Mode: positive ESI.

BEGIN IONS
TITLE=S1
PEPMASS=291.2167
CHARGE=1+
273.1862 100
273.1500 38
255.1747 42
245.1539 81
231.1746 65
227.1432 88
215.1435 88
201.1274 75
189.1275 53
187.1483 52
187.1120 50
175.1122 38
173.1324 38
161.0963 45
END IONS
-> Tentative composition C15H31O5+. A better scan would help confirm this. Some main peaks are unassigned, so the spectrum may be mixed. Eluted at 456 s.

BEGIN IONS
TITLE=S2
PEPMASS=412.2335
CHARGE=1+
240.1572 14
185.1174 19 C10H17O3+
167.1068 100 C10H15O2+
149.0963 22 C10H13O+
149.0599 24 C9H9O2+
139.1119 6 C9H15O+
131.0856 7 C10H11+
125.0962 8 C8H13O+
123.0806 8 C8H11O+
121.1013 12 C9H13+
109.0649 14 C7H9O+
107.0856 17 C8H11+
95.0856 6 C7H11+
85.0650 76 C5H9O+
END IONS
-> C21H34NO7+; most likely C21H30O7 as [M+NH4]+. No structure assigned. Eluted at 472 s.

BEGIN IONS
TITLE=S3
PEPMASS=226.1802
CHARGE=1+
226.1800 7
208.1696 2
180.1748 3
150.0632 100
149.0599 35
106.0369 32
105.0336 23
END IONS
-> Ion formula C13H24NO2+; adduct and structure open. A better scan would help confirm this. Some main peaks are unassigned, so the spectrum may be mixed. Eluted at 453 s.

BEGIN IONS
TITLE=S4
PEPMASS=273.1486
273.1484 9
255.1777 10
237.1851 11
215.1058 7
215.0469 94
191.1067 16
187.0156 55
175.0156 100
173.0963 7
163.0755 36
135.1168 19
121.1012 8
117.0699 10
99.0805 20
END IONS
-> Ion formula C17H21O3+; adduct and structure open. A better scan would help confirm this. Some main peaks are unassigned, so the spectrum may be mixed. Eluted at 461 s.

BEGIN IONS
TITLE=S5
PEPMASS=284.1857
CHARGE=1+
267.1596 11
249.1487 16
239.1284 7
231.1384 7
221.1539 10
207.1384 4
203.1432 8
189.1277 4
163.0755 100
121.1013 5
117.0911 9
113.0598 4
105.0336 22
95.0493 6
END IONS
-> C15H26NO4+; most likely C15H22O4 as [M+NH4]+. No structure assigned. Eluted at 462 s.

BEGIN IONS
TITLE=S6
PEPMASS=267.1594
249.1492 70 C15H21O3+ (H2O lost)
249.1303 67
231.1387 97 C15H19O2+ (2 H2O lost)
223.1328 50 C13H19O3+ (C2H4O lost)
205.1226 58 C13H17O2+ (C2H6O2 lost)
200.1562 100
189.1276 53 C13H17O+ (C2H6O3 lost)
163.1120 64 C11H15O+ (C4H8O3 lost)
133.1013 53 C10H13+ (C5H10O4 lost)
123.0806 46 C8H11O+ (C7H12O3 lost)
109.0649 50 C7H9O+ (C8H14O3 lost)
107.0856 59 C8H11+ (C7H12O4 lost)
99.0442 68 C5H7O2+ (C10H16O2 lost)
85.0650 71 C5H9O+ (C10H14O3 lost)
END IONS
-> Ion formula C15H23O4+; adduct and structure open. Eluted at 472 s.

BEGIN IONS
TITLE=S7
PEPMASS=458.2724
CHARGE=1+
267.1416 16 C15H23O2S+ (C12H17NO lost)
249.1310 100 C15H21OS+
231.1205 3
219.1205 6 C14H19S+
216.1516 3
205.1048 7 C13H17S+
200.1561 55 C15H20+•
193.0682 15 C11H13OS+
192.1384 27 C12H18NO+
191.0892 6 C12H15S+
185.1325 5 C14H17+
177.0735 10 C11H13S+
171.1169 4 C13H15+
119.0493 8 C8H7O+
END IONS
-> Tentative composition C27H40NO3S+. Eluted at 476 s.

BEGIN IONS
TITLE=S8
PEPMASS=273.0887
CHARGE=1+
255.1777 11
255.1383 8
237.1852 7
215.0470 95 C9H12O4P+ (C3H6O lost)
191.1067 21 C12H15O2+ (H3O3P lost)
187.0156 57 C7H8O4P+ (C5H10O lost)
175.0156 100 C6H8O4P+ (C6H10O lost)
173.0963 8 C12H13O+ (H5O4P lost)
163.0755 48 C10H11O2+ (C2H7O3P lost)
135.1169 15 C10H15+ (C2H3O5P lost)
121.1013 6 C9H13+ (C3H5O5P lost)
117.0699 10 C9H9+ (C3H9O5P lost)
99.0805 20 C6H11O+ (C6H7O4P lost)
95.0856 6 C7H11+ (C5H7O5P lost)
END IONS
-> Tentative composition C12H18O5P+. A better scan would help confirm this. Eluted at 461 s.

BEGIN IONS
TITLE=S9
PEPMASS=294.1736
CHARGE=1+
200.1645 100 C11H22NO2+ (C2H6O2S lost)
174.1489 4 C9H20NO2+ (C4H8O2S lost)
156.1384 28 C9H18NO+ (C4H10O3S lost)
144.1019 7 C7H14NO2+ (C6H14O2S lost)
130.1590 6 C8H20N+ (C5H8O4S lost)
121.0318 55 C4H9O2S+ (C9H19NO2 lost)
100.0757 3
88.0393 3
77.0058 4 C2H5OS+
END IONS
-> C13H28NO4S+; most likely C13H27NO4S as [M+H]+. No structure assigned. Eluted at 440 s.

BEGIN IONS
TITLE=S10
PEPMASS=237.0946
237.0943 100 precursor
219.1743 23
219.0840 29 C13H15OS+ (H2O lost)
201.1639 37
195.1380 24
191.0891 66 C12H15S+ (CH2O2 lost)
176.0656 78 C11H12S+•
163.0755 52 C10H11O2+ (C3H6S lost)
161.1326 35 C12H17+ (CO2S lost)
159.1170 28 C12H15+ (CH2O2S lost)
151.1118 29 C10H15O+ (C3H2OS lost)
115.0754 38 C6H11O2+ (C7H6S lost)
107.0856 23 C8H11+ (C5H6O2S lost)
105.0336 79 C7H5O+ (C6H12OS lost)
END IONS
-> C13H17O2S+; most likely C13H16O2S as [M+H]+. No structure assigned. Eluted at 471 s.

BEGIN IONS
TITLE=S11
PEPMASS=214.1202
214.1203 100 precursor
197.1533 6
179.1427 6
161.1325 13 C12H17+ (NNaO lost)
121.1015 8 C9H13+ (C3H4NNaO lost)
119.0856 6 C9H11+ (C3H6NNaO lost)
109.1014 13 C8H13+ (C4H4NNaO lost)
100.1122 8 C6H14N+ (C6H3NaO lost)
97.0647 5 C6H9O+ (C6H8NNa lost)
95.0857 17 C7H11+ (C5H6NNaO lost)
93.0699 5 C7H9+ (C5H8NNaO lost)
85.0649 4 C5H9O+ (C7H8NNa lost)
83.0858 8 C6H11+ (C6H6NNaO lost)
81.0701 12 C6H9+ (C6H8NNaO lost)
END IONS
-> Tentative composition C12H17NNaO+. A better scan would help confirm this. Eluted at 478 s.

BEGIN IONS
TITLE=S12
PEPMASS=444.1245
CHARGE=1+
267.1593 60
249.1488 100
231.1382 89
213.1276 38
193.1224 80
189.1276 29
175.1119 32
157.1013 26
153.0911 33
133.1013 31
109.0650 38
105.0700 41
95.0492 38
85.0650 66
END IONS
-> Small ions: 157.1013 C12H13+, 153.0911 C9H13O2+, 133.1013 C10H13+, 109.0650 C7H9O+, 105.0700 C8H9+, 95.0492 C6H7O+, 85.0650 C5H9O+. Ranked ion formulas (unconfirmed): C17H22N3O11+ (score 0.41, explains 94%). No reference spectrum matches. Eluted at 466 s.

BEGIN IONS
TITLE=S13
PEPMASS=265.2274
247.1692 5
247.1342 3
205.1230 3
192.1384 100 C12H18NO+ (C4H11N lost)
189.1276 4
187.1484 4
159.1166 4
145.1010 3
123.0804 3
119.0492 27 C8H7O+ (C8H22N2 lost)
109.1014 4
109.0648 3
107.0855 3
95.0493 5 C6H7O+ (C10H22N2 lost)
END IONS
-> Tentative composition C16H29N2O+. This spectrum alone may not be enough to confirm it. Eluted at 475 s.

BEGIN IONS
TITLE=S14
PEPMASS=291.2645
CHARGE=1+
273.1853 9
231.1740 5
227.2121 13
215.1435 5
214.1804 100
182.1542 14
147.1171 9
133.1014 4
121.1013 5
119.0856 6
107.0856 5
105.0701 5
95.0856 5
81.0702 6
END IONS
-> Small ions: 81.0702 C6H9+. Ranked ion formulas (unconfirmed): C15H35N2O3+ (score 0.14, explains 66%). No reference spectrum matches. Eluted at 467 s.

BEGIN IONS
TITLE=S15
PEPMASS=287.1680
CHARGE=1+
287.1672 40 precursor
269.1569 63 C15H25O2S+ (H2O lost)
219.1746 33 C15H23O+ (H4O2S lost)
201.1639 32 C15H21+ (H6O3S lost)
175.1483 22 C13H19+ (C2H8O3S lost)
173.1326 31 C13H17+ (C2H10O3S lost)
147.1170 100 C11H15+ (C4H12O3S lost)
133.1013 41 C10H13+ (C5H14O3S lost)
127.1117 22 C8H15O+ (C7H12O2S lost)
121.1013 23 C9H13+ (C6H14O3S lost)
119.0856 25 C9H11+ (C6H16O3S lost)
109.1013 25 C8H13+ (C7H14O3S lost)
107.0856 23 C8H11+ (C7H16O3S lost)
95.0856 20 C7H11+ (C8H16O3S lost)
END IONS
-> C15H27O3S+; most likely C15H26O3S as [M+H]+. No structure assigned. Eluted at 457 s.

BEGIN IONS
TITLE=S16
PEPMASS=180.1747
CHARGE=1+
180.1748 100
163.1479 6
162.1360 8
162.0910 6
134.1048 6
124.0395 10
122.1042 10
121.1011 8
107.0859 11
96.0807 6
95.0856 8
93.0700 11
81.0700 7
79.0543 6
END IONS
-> Ion formula C12H22N+; adduct and structure open. Possibly formed in the source. Eluted at 449 s.

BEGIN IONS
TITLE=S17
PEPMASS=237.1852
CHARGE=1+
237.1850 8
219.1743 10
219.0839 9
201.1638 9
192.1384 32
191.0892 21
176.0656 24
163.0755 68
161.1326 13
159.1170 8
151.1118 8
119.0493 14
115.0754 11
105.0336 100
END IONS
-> Ion formula C15H25O2+; adduct and structure open. Eluted at 473 s.

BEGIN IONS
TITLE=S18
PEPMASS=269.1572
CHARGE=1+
269.1564 66 precursor
219.1746 100 C15H23O+ (H2OS lost)
201.1639 48 C15H21+ (H4O2S lost)
173.1327 30 C13H17+ (C2H8O2S lost)
161.1326 27 C12H17+ (C3H8O2S lost)
159.1170 40 C12H15+ (C3H10O2S lost)
149.0962 42 C10H13O+ (C5H12OS lost)
147.1169 50 C11H15+ (C4H10O2S lost)
145.1013 30 C11H13+ (C4H12O2S lost)
133.1013 24 C10H13+ (C5H12O2S lost)
125.0962 33 C8H13O+ (C7H12OS lost)
121.1013 34 C9H13+ (C6H12O2S lost)
109.0649 24 C7H9O+ (C8H16OS lost)
107.0856 60 C8H11+ (C7H14O2S lost)
END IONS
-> C15H25O2S+; most likely C15H24O2S as [M+H]+. No structure assigned. Eluted at 467 s.

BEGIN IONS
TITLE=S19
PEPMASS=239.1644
221.1538 6 C14H21O2+ (H2O lost)
203.1433 4 C14H19O+ (2 H2O lost)
185.1326 4
163.0755 91
161.1326 3
145.1013 5 C11H13+ (C3H10O3 lost)
126.0915 6
121.1012 10 C9H13+ (C5H10O3 lost)
119.0856 5 C9H11+ (C5H12O3 lost)
113.0598 30 C6H9O2+ (C8H14O lost)
109.1013 4
107.0856 3
105.0336 100 C7H5O+ (C7H18O2 lost)
95.0492 29 C6H7O+ (C8H16O2 lost)
END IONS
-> C14H23O3+; most likely C14H22O3 as [M+H]+. No structure assigned. Eluted at 469 s.

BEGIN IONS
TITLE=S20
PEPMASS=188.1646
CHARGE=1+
188.1647 100 precursor
170.1176 2
142.1592 1 C9H20N+ (CH2O2 lost)
132.1021 23 C6H14NO2+ (C4H8 lost)
130.1592 12 C8H20N+ (C2H2O2 lost)
128.1435 7 C8H18N+ (C2H4O2 lost)
128.1074 1
125.0965 1
114.0914 3 C6H12NO+ (C4H10O lost)
100.1122 2 C6H14N+ (C4H8O2 lost)
89.0421 27
86.0966 11 C5H12N+ (C5H10O2 lost)
84.0447 1
76.0396 2 C2H6NO2+ (C8H16 lost)
END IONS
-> Ion formula C10H22NO2+; adduct and structure open. Eluted at 470 s.

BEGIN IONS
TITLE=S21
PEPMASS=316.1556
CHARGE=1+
316.1557 100 precursor
281.1751 3
272.1294 11 C11H23NNaO3S+ (C2H4O lost)
271.1701 4
271.1216 12
267.1595 2
249.1492 4
235.1698 3
222.1467 31 C11H21NNaO2+ (C2H6O2S lost)
200.1649 2 C11H22NO2+ (C2H5NaO2S lost)
143.0139 7 C4H8NaO2S+ (C9H19NO2 lost)
108.0784 3 C5H11NNa+
99.0442 3 C5H7O2+
95.0856 2 C7H11+
END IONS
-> Tentative composition C13H27NNaO4S+. Eluted at 441 s.

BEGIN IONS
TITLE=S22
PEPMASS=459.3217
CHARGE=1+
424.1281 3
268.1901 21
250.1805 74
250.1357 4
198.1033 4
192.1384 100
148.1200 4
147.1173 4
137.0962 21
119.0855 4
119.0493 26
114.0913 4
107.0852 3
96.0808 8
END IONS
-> Ranked ion formulas (unconfirmed): C27H43N2O4+ (score 0.57, explains 75%). The first would be C27H42N2O4 as [M+H]+. Under C27H43N2O4+: peaks explained: 268.1901 C15H26NO3+, 250.1805 C15H24NO2+, 192.1384 C12H18NO+, 137.0962 C9H13O+, 119.0493 C8H7O+, 114.0913 C6H12NO+, 96.0808 C6H10N+. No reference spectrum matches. Eluted at 479 s.

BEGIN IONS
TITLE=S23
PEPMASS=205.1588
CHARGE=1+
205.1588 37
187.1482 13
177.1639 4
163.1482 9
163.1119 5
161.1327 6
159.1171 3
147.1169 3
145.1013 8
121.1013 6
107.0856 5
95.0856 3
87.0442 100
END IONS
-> Ion formula C14H21O+; adduct and structure open. Some main peaks are unassigned, so the spectrum may be mixed. Eluted at 443 s.

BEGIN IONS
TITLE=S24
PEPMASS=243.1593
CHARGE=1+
243.1593 100 precursor
225.1485 14 C13H21O3+ (H2O lost)
207.1381 13 C13H19O2+ (2 H2O lost)
189.1275 28 C13H17O+ (3 H2O lost)
179.1432 46 C12H19O+ (CH2O2 + H2O lost)
171.1170 19 C13H15+ (H8O4 lost)
161.1326 87 C12H17+ (CH6O4 lost)
137.1326 14 C10H17+ (C3H6O4 lost)
133.1013 18 C10H13+ (C3H10O4 lost)
123.0805 14 C8H11O+ (C5H12O3 lost)
119.0856 21 C9H11+ (C4H12O4 lost)
105.0700 14 C8H9+ (C5H14O4 lost)
95.0856 31 C7H11+ (C6H12O4 lost)
81.0701 19 C6H9+ (C7H14O4 lost)
END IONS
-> A weak lead: FA 13:2;O2, C13H22O4, [M+H]+. Eluted at 473 s.

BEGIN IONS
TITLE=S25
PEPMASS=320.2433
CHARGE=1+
303.1076 11
228.2328 7 C14H30NO+ (C2H4O4 lost)
183.1381 39
165.1275 13 C11H17O+ (C5H17NO4 lost)
151.1119 57 C10H15O+ (C6H19NO4 lost)
141.0549 7 C7H9O3+ (C9H25NO2 lost)
133.1013 53 C10H13+ (C6H21NO5 lost)
125.0963 13 C8H13O+ (C8H21NO4 lost)
123.1169 100 C9H15+ (C7H19NO5 lost)
109.1011 9 C8H13+
107.0856 33 C8H11+
93.0700 44 C7H9+
91.0543 15 C7H7+
81.0701 8 C6H9+
END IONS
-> C16H34NO5+; most likely C16H30O5 as [M+NH4]+. No structure assigned. Eluted at 452 s.

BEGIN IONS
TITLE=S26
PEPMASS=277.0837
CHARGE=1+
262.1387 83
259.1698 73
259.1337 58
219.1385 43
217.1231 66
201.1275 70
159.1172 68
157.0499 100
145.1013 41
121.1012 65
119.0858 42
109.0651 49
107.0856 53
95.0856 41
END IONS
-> Small ions: 157.0499 C7H9O4+, 121.1012 C9H13+, 119.0858 C9H11+, 109.0651 C7H9O+, 107.0856 C8H11+, 95.0856 C7H11+. Formula: undetermined. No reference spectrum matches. Eluted at 460 s.

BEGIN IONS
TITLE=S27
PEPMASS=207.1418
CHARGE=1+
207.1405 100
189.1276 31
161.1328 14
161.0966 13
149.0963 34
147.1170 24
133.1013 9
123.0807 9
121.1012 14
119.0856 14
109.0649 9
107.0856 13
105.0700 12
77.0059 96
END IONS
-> Ion formula C10H23O2S+; adduct and structure open. This ion alone may not settle the call. Eluted at 443 s.

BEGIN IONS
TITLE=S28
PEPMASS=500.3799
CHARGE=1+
483.3524 7 C24H51O9+ (NH3 lost)
309.2275 3
291.2171 3
251.1858 3
233.1751 15 C12H25O4+
175.1331 40 C9H19O3+
167.1069 3
149.0963 3
117.0911 100 C6H13O2+
115.0756 11 C6H11O2+
109.0649 3
107.0856 4
101.0961 3
99.0805 4 C6H11O+
END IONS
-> [M+NH4]+ of C24H50O9, probably PPG (8), CC(O)COC(C)COC(C)COC(C)COC(C)COC(C)COC(C)COC(C)CO. Class: Organooxygen compounds. Eluted at 469 s.
Ranked candidates for C24H50O9 [M+NH4]+: PPG (8), CC(O)COC(C)COC(C)COC(C)COC(C)COC(C)COC(C)COC(C)CO: 0.75; OCCCOCCCOCCCOCCCOCCCOCCCOCCCOCCCO: 0.05; CC(O)COC(C)COC(C)COC(C)COCC(C)OCC(C)OCC(C)OCC(C)O: 0.04; none of these: 0.16

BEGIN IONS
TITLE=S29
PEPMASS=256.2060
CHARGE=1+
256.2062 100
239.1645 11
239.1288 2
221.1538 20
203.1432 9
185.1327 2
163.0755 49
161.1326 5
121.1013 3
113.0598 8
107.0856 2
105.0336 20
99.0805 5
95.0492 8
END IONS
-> Small ions: 161.1326 C12H17+, 121.1013 C9H13+. Formula: undetermined. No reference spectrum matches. Eluted at 457 s.

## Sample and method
Source given for the study: environmental samples
Instrument: Q Exactive
Study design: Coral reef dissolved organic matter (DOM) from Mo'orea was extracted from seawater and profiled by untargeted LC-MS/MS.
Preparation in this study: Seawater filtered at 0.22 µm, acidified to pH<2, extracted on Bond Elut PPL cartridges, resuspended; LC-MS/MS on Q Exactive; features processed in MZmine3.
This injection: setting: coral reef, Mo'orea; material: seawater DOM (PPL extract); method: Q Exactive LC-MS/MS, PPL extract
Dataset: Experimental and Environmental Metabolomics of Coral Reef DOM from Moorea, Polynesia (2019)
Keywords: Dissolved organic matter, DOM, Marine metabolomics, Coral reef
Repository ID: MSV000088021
